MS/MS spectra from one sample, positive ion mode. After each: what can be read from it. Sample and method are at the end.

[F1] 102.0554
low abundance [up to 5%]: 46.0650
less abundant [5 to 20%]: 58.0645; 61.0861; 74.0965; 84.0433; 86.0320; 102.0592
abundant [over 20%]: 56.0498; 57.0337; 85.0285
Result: C4H8NO2+; most likely C4H7NO2 as [M+H]+. No structure assigned. Retention time: 0.9 min.
Candidates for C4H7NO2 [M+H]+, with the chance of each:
13% Homoserine lactone, NC1CCOC1=O
4% 4-aminooxolan-2-one, NC1COC(=O)C1
3% Acetoacetamide, CC(=O)CC(N)=O
3% 5-aminooxolan-2-one, NC1CCC(=O)O1
77% something else
Annotated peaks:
m/z 56.0498 C3H6N+ (CH2O2 lost)
m/z 57.0337 C3H5O+ (CH3NO lost)
m/z 58.0645 C3H8N+ (CO2 lost)
m/z 85.0285 C4H5O2+ (NH3 lost)

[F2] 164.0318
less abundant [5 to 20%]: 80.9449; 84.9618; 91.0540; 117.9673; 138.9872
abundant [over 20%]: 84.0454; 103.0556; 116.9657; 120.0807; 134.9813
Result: The ion is C6H7NNaO3+. This ion alone may not settle the call. Much of the strong signal is not assigned to this ion. Retention time: 1.1 min.

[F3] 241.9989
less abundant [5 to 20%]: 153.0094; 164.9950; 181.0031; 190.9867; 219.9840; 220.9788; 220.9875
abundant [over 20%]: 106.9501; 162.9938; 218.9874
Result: Reads as inorganic or metal-containing ion. Retention time: 0.7 min.

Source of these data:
Source: Dictyotales
Instrument: UHPLC-ESI-MS qTof
Preparation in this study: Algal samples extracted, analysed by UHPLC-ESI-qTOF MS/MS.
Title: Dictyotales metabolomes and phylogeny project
